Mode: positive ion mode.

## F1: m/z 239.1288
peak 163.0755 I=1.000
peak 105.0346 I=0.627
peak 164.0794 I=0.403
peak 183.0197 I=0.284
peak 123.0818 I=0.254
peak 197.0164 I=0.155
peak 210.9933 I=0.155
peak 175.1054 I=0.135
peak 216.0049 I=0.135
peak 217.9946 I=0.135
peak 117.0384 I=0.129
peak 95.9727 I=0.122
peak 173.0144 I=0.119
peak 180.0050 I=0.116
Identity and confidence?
The ion is C13H19O4+. A better scan would help confirm this. Much of the strong signal is not assigned to this ion. Elutes at 211 s.

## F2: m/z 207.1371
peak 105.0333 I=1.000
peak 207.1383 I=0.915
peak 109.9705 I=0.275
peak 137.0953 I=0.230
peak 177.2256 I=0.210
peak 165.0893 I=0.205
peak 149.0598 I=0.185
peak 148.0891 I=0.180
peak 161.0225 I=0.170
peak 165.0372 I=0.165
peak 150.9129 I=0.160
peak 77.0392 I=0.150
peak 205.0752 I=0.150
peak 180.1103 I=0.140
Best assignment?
Best ion formula, uncertain: C13H19O2+. This spectrum alone may not be enough to confirm it. Elutes at 212 s.

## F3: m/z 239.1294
peak 163.0755 I=1.000 [C10H11O2+]
peak 105.0337 I=0.701 [C7H5O+]
peak 164.0857 I=0.120
peak 121.1042 I=0.117
peak 195.0556 I=0.115
peak 179.0071 I=0.105
peak 128.9859 I=0.098
peak 214.0249 I=0.096
peak 161.0978 I=0.093
peak 203.0598 I=0.093
peak 239.1262 I=0.093 [precursor]
peak 79.0542 I=0.091 [C6H7+]
peak 123.0833 I=0.091
peak 195.0322 I=0.091
Identity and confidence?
Likely formula C13H18O4 ([M+H]+, ion C13H19O4+). Likely class: Benzene and substituted derivatives. A better scan would help confirm this. Elutes at 210 s.

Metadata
Acquired on: maXis
Run type: blank
Title: CMI - UVA Fecal Metabolomics Longitudinal Dataset
